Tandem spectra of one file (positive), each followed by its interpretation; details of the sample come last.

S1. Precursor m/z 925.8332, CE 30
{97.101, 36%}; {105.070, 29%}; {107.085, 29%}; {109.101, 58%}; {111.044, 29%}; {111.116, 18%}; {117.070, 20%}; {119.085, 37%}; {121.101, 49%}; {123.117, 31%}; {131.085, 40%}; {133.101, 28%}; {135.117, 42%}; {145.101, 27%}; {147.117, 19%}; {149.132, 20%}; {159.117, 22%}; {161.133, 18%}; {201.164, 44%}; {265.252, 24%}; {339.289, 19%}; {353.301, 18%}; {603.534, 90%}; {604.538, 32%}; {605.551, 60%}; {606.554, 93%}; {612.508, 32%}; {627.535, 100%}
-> Fragments with one fitting formula: 135.117 C10H15+, 131.085 C10H11+, 121.101 C9H13+, 119.085 C9H11+, 109.101 C8H13+. Observed at 21.0 min.

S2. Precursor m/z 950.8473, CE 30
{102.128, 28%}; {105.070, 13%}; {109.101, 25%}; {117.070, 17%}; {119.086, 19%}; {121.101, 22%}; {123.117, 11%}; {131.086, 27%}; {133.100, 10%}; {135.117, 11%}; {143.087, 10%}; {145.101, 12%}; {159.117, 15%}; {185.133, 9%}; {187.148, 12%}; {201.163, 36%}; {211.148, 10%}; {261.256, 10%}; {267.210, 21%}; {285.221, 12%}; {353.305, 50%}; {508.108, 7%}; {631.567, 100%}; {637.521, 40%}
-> Fragments with one fitting formula: 121.101 C9H13+, 117.070 C9H9+, 109.101 C8H13+, 105.070 C8H9+, 102.128 C6H16N+. Observed at 21.1 min.

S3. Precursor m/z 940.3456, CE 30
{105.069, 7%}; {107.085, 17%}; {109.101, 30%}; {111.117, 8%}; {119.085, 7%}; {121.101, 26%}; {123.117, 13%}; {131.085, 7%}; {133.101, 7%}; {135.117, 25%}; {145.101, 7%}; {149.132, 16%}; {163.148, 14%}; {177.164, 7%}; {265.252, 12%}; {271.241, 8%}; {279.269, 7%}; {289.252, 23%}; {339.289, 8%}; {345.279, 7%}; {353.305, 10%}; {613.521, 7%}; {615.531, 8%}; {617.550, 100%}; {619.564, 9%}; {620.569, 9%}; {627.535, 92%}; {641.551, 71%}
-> Fragments with one fitting formula: 149.132 C11H17+, 135.117 C10H15+, 121.101 C9H13+, 109.101 C8H13+, 107.085 C8H11+. Observed at 21.2 min.

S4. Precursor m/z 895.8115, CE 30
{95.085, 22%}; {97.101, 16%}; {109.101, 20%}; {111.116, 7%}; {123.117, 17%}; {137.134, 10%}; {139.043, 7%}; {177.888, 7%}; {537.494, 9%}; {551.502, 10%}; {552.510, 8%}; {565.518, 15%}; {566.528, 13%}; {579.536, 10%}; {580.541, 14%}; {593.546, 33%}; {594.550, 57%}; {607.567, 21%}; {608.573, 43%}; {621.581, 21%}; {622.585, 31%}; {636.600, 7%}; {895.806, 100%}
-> Ion formula probably C57H108NaO5+. This ion alone may not settle the call. The spectrum may be mixed. Observed at 21.6 min.

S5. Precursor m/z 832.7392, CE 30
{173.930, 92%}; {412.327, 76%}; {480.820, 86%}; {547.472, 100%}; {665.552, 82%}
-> Ion formula probably C52H98NO6+. Observed at 22.2 min.

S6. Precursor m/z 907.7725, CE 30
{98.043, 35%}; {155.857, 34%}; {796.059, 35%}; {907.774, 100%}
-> The ion is C57H104NaO6+. This ion alone may not settle the call. Some main peaks are unassigned, so the spectrum may be mixed. The spectrum may be mixed. Observed at 22.2 min.

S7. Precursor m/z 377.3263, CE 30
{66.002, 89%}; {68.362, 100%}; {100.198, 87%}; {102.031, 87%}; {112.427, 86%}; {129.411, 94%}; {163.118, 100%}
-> Ion formula probably C21H45O5+. This ion alone may not settle the call. Some main peaks are unassigned, so the spectrum may be mixed. Observed at 23.0 min.

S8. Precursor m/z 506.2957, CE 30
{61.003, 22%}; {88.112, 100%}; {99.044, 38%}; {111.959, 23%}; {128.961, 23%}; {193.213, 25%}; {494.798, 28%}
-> Fragments with one fitting formula: 99.044 C5H7O2+, 88.112 C5H14N+. The spectrum may be mixed. Observed at 27.0 min.

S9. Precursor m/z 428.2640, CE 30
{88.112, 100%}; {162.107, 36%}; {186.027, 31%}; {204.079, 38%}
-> Ion formula probably C22H38NO7+. This ion alone may not settle the call. The spectrum may be mixed. Observed at 29.8 min.

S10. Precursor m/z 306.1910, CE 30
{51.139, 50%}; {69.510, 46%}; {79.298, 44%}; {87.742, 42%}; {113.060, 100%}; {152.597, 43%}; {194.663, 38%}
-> Ion formula probably C14H28NO6+. This scan alone may not settle the call. Some main peaks are unassigned, so the spectrum may be mixed. Observed at 30.0 min.

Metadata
Instrument: Thermo Orbitrap ID-X Tribrid
Study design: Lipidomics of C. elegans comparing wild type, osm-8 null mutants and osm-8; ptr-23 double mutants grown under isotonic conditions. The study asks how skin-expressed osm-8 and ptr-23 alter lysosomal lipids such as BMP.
Run type: pooled QC
Method: positive mode lipidomics, C18
This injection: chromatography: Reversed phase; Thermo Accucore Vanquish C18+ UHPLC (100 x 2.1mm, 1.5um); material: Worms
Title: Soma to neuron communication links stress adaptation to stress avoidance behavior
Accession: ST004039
